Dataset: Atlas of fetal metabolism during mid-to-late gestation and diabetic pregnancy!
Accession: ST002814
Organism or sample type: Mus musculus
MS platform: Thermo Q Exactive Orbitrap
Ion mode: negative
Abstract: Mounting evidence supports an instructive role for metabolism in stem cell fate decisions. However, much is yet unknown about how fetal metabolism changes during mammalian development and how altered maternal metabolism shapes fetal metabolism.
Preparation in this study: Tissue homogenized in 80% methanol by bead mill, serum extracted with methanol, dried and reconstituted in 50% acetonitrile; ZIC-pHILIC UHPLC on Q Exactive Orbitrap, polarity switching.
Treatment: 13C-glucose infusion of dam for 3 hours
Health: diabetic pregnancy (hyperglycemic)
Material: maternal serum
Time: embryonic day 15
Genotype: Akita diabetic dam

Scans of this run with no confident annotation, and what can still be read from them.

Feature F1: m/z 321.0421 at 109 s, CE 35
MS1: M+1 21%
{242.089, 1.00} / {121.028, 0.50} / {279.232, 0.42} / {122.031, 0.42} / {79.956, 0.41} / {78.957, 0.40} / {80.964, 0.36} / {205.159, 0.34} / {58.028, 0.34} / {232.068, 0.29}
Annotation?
Likely formula C15H14O6S ([M-H]-, ion C15H13O6S-). Much of the strong signal is not assigned to this ion.

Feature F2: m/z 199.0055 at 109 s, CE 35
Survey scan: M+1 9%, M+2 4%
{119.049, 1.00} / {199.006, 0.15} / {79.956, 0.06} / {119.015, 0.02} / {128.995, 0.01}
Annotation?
The ion is C8H7O4S-. A better scan would help confirm this. Much of the strong signal is not assigned to this ion.

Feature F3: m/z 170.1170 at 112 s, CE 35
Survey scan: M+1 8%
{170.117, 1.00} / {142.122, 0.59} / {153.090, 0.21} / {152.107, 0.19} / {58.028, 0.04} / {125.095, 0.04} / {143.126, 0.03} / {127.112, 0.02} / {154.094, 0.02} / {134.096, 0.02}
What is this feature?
Best ion formula, uncertain: C9H16NO2-. May be an in-source fragment.

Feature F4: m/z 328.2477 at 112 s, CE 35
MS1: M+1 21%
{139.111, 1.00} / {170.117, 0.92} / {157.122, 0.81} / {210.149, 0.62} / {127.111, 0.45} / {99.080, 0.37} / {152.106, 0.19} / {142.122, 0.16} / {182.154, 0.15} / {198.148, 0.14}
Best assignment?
The ion is C18H34NO4-.

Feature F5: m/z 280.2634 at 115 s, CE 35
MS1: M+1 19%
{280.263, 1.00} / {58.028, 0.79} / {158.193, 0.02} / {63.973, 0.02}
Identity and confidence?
Best ion formula, uncertain: C18H34NO-.

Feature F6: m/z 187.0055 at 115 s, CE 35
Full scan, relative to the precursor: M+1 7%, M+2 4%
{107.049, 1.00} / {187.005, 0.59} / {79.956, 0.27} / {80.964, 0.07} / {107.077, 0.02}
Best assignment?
Best ion formula, uncertain: C7H7O4S-. The call may need more than this one scan. Much of the strong signal is not assigned to this ion.

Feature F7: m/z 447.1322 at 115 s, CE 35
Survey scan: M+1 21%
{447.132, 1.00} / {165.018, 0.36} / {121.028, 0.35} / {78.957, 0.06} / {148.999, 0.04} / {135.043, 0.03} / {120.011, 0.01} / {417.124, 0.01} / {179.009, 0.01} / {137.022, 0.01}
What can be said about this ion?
Candidate ion formulas, none certain: C20H23N4O6S- 0.34. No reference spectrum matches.

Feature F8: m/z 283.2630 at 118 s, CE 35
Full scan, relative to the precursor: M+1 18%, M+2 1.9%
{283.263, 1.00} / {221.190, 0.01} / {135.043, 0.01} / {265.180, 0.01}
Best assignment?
The ion is C18H35O2-.

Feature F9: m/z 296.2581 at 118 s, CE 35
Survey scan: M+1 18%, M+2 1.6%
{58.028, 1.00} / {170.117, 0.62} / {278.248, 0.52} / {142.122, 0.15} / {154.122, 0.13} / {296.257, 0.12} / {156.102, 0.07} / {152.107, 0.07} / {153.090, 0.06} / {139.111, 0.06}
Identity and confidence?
The ion is C18H34NO2-. Much of the strong signal is not assigned to this ion.

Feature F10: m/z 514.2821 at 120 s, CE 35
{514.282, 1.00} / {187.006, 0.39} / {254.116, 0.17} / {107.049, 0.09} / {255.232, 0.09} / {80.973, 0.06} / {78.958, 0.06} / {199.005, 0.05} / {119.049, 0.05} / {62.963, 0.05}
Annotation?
Best ion formula, uncertain: C26H44NO7S-. A better scan would help confirm this.

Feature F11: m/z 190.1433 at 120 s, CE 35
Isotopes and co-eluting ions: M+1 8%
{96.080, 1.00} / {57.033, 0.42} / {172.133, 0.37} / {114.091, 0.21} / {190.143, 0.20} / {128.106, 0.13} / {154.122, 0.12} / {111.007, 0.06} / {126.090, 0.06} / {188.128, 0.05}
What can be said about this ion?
The ion is C9H20NO3-.

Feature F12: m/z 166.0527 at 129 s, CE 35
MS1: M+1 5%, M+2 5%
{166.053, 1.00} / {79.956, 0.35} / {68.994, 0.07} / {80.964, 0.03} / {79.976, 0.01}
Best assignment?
Reads as inorganic or metal-containing ion. A better scan would help confirm this.

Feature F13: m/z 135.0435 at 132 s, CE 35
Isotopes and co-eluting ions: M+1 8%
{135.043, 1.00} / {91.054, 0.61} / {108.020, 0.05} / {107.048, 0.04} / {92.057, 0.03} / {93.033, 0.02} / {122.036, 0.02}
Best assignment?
Mass differences fit CO2 to 91.054. Small ions: 108.020 C4H2N3O-. No formula scored well. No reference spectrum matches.

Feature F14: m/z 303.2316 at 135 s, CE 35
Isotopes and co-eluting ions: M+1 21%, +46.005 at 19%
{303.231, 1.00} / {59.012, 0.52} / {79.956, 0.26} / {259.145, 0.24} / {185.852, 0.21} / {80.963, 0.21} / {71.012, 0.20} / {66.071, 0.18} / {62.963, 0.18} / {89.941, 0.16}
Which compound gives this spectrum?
Best ion formula, uncertain: C20H31O2-. Much of the strong signal is not assigned to this ion.

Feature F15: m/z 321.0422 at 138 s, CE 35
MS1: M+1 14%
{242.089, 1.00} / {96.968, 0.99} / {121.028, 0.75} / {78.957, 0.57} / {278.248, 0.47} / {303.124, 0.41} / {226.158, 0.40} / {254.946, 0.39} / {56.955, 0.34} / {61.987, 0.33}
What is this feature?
Best ion formula, uncertain: C15H13O6S-. A better scan would help confirm this. Much of the strong signal is not assigned to this ion.

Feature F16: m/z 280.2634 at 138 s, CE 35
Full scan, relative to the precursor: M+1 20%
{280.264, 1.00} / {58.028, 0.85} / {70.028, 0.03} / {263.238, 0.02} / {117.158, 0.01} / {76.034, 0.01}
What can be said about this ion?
The ion is C18H34NO-.

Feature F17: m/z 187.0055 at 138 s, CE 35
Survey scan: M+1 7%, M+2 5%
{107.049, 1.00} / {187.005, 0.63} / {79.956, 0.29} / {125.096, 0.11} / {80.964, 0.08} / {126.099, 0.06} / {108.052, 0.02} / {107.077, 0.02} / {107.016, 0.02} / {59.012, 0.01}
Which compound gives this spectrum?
Best ion formula, uncertain: C7H7O4S-. The call may need more than this one scan. Much of the strong signal is not assigned to this ion.

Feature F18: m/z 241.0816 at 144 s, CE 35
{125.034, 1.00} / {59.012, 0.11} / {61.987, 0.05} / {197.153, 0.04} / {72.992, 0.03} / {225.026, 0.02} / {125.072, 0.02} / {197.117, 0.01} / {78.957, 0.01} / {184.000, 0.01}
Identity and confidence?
[M-H]- of C10H14N2O5, probably Thymidine, Cc1cn(C2CC(O)C(CO)O2)c(=O)[nH]c1=O. The spectrum may be mixed.

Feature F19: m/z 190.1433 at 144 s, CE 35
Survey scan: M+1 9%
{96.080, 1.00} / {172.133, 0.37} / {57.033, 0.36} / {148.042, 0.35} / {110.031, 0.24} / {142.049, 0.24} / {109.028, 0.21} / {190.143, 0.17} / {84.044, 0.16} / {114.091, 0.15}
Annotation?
The ion is C9H20NO3-. A better scan would help confirm this. Much of the strong signal is not assigned to this ion.

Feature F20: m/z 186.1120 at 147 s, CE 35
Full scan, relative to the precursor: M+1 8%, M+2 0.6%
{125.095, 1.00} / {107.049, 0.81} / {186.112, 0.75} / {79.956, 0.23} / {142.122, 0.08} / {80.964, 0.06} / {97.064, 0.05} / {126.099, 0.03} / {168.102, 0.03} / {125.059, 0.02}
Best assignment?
Likely formula C9H17NO3 ([M-H]-, ion C9H16NO3-). Much of the strong signal is not assigned to this ion.

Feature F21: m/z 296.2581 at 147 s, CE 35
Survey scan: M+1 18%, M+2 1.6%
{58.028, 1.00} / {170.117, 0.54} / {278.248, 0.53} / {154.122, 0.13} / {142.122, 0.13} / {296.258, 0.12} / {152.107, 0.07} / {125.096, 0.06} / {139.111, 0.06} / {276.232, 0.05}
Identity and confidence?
The ion is C18H34NO2-. Much of the strong signal is not assigned to this ion.

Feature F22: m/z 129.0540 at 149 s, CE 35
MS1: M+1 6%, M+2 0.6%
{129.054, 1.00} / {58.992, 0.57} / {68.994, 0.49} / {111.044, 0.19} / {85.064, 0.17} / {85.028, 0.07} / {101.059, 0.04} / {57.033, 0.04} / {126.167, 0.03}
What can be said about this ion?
Mass differences fit H2O to 111.044, CO2 to 85.064. No formula scored well. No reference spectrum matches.

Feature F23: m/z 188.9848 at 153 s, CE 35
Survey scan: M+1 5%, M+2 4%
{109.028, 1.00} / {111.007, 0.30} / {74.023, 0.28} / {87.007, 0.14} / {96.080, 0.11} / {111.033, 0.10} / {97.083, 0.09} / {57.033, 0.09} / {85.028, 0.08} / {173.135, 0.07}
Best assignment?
The ion is C6H5O5S-. A better scan would help confirm this. Much of the strong signal is not assigned to this ion.

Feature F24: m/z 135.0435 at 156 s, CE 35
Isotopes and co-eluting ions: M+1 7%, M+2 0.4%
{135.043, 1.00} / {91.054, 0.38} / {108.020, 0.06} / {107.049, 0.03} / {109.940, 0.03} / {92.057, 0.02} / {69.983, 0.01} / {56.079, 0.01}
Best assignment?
Mass differences fit CO2 to 91.054. Small ions: 108.020 C4H2N3O-. No formula scored well. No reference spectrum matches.

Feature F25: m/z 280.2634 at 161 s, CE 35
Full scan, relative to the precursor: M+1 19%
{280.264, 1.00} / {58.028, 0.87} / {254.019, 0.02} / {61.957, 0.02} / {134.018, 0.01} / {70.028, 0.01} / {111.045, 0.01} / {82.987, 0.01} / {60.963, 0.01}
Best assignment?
Likely formula C18H35NO ([M-H]-, ion C18H34NO-).

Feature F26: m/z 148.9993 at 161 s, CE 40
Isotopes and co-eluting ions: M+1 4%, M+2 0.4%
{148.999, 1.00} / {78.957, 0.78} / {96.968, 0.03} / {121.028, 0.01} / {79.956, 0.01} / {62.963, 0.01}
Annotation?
Best ion formula, uncertain: C4H6O4P-.

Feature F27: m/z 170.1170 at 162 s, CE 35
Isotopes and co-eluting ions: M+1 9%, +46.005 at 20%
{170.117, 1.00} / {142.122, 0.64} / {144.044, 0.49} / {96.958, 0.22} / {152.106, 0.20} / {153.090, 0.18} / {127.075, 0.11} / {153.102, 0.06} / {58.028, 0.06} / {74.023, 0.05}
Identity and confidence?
Best ion formula, uncertain: C9H16NO2-. Another ion of the same compound would help confirm this.

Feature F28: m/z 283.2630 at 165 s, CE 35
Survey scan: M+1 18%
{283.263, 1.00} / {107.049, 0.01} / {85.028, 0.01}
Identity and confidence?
Best ion formula, uncertain: C18H35O2-.

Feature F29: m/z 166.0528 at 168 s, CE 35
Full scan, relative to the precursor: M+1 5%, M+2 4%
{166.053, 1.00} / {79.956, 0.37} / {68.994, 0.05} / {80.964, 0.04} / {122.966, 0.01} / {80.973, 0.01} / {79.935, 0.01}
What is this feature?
Reads as inorganic or metal-containing ion. A better scan would help confirm this.

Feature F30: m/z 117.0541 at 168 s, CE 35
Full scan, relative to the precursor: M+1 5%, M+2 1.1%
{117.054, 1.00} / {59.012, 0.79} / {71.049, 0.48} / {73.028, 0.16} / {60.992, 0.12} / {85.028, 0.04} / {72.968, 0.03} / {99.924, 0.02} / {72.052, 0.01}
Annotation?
Mass differences fit CH2O2 to 71.049, C4H8 to 60.992. No formula scored well. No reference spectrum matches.
